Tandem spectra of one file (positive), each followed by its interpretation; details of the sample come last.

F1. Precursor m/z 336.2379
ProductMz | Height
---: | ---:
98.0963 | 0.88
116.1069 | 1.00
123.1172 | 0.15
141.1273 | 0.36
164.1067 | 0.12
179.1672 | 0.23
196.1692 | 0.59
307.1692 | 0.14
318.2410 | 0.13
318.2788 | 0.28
Best ion formula, uncertain: C16H34NO6+. This spectrum alone may not be enough to confirm it. Eluted at 974 s.
Peak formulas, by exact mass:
- 123.1172 C9H15+
- 141.1273 C9H17O+
- 164.1067 C10H14NO+

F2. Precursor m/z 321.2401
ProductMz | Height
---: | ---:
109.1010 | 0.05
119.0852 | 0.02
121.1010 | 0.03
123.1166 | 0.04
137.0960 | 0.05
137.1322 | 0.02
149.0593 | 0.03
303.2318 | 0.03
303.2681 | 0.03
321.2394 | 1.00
Best ion formula, uncertain: C18H34NaO3+. This spectrum alone may not be enough to confirm it. Eluted at 923 s.
Peak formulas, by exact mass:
- 109.1010 C8H13+
- 119.0852 C9H11+
- 121.1010 C9H13+
- 123.1166 C9H15+
- 137.0960 C9H13O+
- 137.1322 C10H17+
- 321.2394 precursor

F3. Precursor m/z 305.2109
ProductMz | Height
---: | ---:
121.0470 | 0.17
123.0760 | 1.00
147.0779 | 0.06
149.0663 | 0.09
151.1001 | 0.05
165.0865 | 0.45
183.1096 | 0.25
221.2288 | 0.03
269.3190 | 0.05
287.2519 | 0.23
The ion is C19H29O3+. A better scan would help confirm this. Some main peaks are unassigned, so the spectrum may be mixed. Eluted at 957 s.

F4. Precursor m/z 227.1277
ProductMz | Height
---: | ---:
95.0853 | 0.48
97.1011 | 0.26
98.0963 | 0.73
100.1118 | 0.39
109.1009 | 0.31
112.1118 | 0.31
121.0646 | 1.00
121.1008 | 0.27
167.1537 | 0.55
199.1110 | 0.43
Best ion formula, uncertain: C12H19O4+. Eluted at 981 s.
Peak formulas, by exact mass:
- 95.0853 C7H11+
- 97.1011 C7H13+
- 109.1009 C8H13+
- 121.0646 C8H9O+
- 121.1008 C9H13+

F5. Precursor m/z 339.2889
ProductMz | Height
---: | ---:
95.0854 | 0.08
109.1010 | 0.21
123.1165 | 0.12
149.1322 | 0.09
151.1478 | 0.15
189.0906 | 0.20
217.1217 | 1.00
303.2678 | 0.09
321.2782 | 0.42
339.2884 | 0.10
The ion is C21H39O3+. Some main peaks are unassigned, so the spectrum may be mixed. Eluted at 972 s.

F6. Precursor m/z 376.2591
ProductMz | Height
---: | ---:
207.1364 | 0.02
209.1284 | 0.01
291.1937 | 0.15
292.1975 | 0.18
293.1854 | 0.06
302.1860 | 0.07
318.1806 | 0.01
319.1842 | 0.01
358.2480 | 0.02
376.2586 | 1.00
Best ion formula, uncertain: C21H34N3O3+. Likely class: Benzene and substituted derivatives. Eluted at 1006 s.
Peak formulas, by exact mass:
- 209.1284 C11H17N2O2+
- 293.1854 C16H25N2O3+ (loss of C5H9N)
- 302.1860 C17H24N3O2+ (loss of C4H10O)
- 318.1806 C17H24N3O3+ (loss of C4H10)
- 358.2480 C21H32N3O2+ (loss of H2O)
- 376.2586 precursor

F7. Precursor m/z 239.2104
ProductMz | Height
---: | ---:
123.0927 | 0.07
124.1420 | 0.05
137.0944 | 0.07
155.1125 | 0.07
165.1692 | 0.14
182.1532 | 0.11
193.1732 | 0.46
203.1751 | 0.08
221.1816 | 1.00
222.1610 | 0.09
The ion is C14H27N2O+. A better scan would help confirm this. Some main peaks are unassigned, so the spectrum may be mixed. Eluted at 992 s.

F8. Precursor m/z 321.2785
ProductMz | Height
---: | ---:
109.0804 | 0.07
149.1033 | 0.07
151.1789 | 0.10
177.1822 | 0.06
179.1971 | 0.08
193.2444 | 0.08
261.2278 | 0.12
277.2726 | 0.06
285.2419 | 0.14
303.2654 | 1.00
The ion is C21H37O2+. A better scan would help confirm this. Eluted at 989 s.

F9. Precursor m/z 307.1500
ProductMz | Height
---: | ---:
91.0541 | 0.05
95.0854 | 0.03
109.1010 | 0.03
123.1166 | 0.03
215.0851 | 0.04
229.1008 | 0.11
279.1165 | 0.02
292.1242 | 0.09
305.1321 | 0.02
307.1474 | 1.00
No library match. Formula candidates: C21H20FO+, score 0.09. By mass alone: 123.1166 C9H15+, 109.1010 C8H13+, 95.0854 C7H11+, 91.0541 C7H7+. Commonly read as 91.0541 (benzyl or tropylium), though other structures fit. Eluted at 958 s.

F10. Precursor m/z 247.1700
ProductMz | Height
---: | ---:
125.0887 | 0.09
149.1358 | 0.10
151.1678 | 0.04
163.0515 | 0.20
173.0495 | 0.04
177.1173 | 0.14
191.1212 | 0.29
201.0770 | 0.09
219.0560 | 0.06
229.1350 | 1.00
The ion is C16H23O2+. A better scan would help confirm this. Some main peaks are unassigned, so the spectrum may be mixed. Eluted at 943 s.

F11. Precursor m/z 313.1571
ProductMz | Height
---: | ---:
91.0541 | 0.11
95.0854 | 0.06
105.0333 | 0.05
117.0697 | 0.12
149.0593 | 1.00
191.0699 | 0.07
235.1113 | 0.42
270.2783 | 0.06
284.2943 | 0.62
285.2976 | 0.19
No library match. No confident formula. Precursor loses C6H6 to 235.1113. By mass alone: 117.0697 C9H9+, 95.0854 C7H11+, 91.0541 C7H7+. Eluted at 1064 s.

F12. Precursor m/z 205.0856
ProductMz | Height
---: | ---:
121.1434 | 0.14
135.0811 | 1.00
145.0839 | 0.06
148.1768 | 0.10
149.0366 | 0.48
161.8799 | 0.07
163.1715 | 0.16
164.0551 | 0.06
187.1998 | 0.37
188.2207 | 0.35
Best ion formula, uncertain: C12H13O3+. Some main peaks are unassigned, so the spectrum may be mixed. Eluted at 1071 s.

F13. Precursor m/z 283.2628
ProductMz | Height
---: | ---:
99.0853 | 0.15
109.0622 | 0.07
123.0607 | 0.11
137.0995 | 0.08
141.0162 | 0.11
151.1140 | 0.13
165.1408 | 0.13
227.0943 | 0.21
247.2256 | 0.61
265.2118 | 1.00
Best ion formula, uncertain: C18H35O2+. Some main peaks are unassigned, so the spectrum may be mixed. Eluted at 1043 s.

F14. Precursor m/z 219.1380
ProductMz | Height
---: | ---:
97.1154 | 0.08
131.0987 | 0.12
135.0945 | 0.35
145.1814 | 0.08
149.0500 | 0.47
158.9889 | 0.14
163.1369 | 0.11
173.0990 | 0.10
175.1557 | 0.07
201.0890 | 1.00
The ion is C14H19O2+. A better scan would help confirm this. Some main peaks are unassigned, so the spectrum may be mixed. Eluted at 1079 s.

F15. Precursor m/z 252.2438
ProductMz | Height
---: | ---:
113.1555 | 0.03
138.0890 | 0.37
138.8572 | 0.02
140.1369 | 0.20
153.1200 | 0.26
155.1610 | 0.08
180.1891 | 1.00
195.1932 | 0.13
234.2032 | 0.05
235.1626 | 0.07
The ion is C15H30N3+. A better scan would help confirm this. Some main peaks are unassigned, so the spectrum may be mixed. Eluted at 997 s.

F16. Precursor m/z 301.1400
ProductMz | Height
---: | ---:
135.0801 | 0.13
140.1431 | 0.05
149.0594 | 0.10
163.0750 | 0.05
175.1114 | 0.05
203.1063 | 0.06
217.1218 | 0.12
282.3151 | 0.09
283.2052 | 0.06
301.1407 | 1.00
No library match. No confident formula. By mass alone: 140.1431 C9H18N+, 135.0801 C9H11O+. Eluted at 1000 s.

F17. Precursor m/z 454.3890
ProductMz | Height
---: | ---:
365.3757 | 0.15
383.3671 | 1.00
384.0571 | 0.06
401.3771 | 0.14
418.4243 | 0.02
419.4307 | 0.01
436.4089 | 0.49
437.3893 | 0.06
Best ion formula, uncertain: C27H52NO4+. A better scan would help confirm this. Some main peaks are unassigned, so the spectrum may be mixed. Eluted at 916 s.

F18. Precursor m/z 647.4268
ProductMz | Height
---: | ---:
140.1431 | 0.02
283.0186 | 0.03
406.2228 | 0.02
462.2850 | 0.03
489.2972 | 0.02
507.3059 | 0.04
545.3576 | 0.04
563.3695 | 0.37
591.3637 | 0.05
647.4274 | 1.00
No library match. Formula candidates: C36H59N2O8+, score 0.42. Precursor loses C4H8 to 591.3637. By mass alone: 140.1431 C9H18N+. Eluted at 1023 s.

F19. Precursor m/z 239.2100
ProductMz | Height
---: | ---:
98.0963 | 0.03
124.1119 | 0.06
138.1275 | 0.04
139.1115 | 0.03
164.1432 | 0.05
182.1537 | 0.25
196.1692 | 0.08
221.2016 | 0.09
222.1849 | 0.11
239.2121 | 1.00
Likely formula C14H26N2O ([M+H]+, ion C14H27N2O+). Eluted at 1055 s.
Peak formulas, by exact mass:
- 98.0963 C6H12N+
- 124.1119 C8H14N+
- 138.1275 C9H16N+
- 139.1115 C9H15O+
- 164.1432 C11H18N+ (loss of C3H9NO)
- 182.1537 C11H20NO+ (loss of C3H7N)
- 196.1692 C12H22NO+ (loss of C2H5N)
- 221.2016 C14H25N2+ (loss of H2O)
- 222.1849 C14H24NO+ (loss of NH3)
- 239.2121 precursor

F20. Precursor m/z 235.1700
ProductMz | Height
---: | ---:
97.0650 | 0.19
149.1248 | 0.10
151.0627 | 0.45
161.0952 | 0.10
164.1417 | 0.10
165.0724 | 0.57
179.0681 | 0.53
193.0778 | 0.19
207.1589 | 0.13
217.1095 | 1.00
The ion is C15H23O2+. A better scan would help confirm this. Some main peaks are unassigned, so the spectrum may be mixed. Eluted at 951 s.

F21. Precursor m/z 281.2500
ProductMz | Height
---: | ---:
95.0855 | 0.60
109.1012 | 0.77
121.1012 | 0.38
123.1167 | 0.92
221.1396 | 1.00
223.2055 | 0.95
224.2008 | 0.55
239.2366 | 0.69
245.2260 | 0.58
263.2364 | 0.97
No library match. No confident formula. Eluted at 975 s.

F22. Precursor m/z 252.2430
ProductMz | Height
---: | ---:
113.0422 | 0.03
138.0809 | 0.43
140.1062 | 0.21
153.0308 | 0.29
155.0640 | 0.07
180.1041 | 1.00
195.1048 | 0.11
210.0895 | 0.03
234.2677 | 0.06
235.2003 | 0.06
The ion is C15H30N3+. A better scan would help confirm this. Some main peaks are unassigned, so the spectrum may be mixed. Eluted at 932 s.

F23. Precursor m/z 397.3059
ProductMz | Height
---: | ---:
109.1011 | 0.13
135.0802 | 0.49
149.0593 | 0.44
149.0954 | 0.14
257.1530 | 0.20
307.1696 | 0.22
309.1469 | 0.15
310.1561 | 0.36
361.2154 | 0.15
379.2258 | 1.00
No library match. No confident formula. By mass alone: 135.0802 C9H11O+, 109.1011 C8H13+. Eluted at 963 s.

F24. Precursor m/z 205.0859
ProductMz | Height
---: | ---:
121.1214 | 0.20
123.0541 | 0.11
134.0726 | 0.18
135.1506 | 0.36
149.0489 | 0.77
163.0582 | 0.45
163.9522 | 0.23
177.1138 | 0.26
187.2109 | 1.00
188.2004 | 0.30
The ion is C12H13O3+. A better scan would help confirm this. Some main peaks are unassigned, so the spectrum may be mixed. Eluted at 937 s.

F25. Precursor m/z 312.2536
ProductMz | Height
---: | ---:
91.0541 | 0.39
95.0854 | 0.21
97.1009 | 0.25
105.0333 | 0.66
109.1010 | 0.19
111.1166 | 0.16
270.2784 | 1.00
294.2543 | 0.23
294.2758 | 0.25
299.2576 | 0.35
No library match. No confident formula. By mass alone: 111.1166 C8H15+, 109.1010 C8H13+, 97.1009 C7H13+, 95.0854 C7H11+, 91.0541 C7H7+. Commonly read as 91.0541 (benzyl or tropylium), though other structures fit. Eluted at 997 s.

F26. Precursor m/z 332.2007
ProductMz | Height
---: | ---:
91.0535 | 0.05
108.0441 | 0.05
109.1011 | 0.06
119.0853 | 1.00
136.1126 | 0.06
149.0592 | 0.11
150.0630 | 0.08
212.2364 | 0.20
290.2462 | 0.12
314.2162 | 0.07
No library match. Formula candidates: C23H26NO+, score 0.71. If right, neutral C23H25NO, [M+H]+. Under C23H26NO+: fragments: 136.1126 C9H14N+, 119.0853 C9H11+, 109.1011 C8H13+, 108.0441 C6H6NO+, 91.0535 C7H7+. Eluted at 979 s.

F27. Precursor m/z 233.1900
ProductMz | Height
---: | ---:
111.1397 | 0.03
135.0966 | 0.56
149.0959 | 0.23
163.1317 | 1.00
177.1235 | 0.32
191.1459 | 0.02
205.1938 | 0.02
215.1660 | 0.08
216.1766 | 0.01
The ion is C16H25O+. A better scan would help confirm this. Some main peaks are unassigned, so the spectrum may be mixed. Eluted at 939 s.

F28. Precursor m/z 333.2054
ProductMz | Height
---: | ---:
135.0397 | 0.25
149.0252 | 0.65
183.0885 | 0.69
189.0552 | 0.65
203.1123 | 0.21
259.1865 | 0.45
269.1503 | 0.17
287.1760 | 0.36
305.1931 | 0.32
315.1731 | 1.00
Best ion formula, uncertain: C20H29O4+. Some main peaks are unassigned, so the spectrum may be mixed. Eluted at 930 s.

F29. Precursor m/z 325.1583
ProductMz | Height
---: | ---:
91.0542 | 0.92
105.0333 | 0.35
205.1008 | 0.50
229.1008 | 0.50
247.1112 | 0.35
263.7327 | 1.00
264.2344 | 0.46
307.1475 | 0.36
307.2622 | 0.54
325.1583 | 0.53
Best ion formula, uncertain: C24H21O+. Eluted at 955 s.
Peak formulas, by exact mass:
- 91.0542 C7H7+
- 105.0333 C7H5O+
- 205.1008 C16H13+
- 229.1008 C18H13+ (loss of C6H8O)
- 247.1112 C18H15O+ (loss of C6H6)
- 307.1475 C24H19+ (loss of H2O)
- 325.1583 precursor

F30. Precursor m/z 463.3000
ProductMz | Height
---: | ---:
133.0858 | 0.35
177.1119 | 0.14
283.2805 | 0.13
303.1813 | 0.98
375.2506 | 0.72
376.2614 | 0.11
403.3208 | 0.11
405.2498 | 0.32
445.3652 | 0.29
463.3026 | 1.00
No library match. No confident formula. By mass alone: 133.0858 C6H13O3+. Commonly read as 133.0858 (polyethylene glycol unit), though other structures fit. Eluted at 1005 s.

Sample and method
Source: Homo sapiens
Instrument: LTQ Orbitrap Velos
Run details: material: primary human airway epithelial cells; treatment: icMERS-CoV infection; time: 0 h; extract: MPLEx chloroform/methanol, organic phase; method: lipidomics, positive mode, LTQ Orbitrap Velos, HSS T3 column
Data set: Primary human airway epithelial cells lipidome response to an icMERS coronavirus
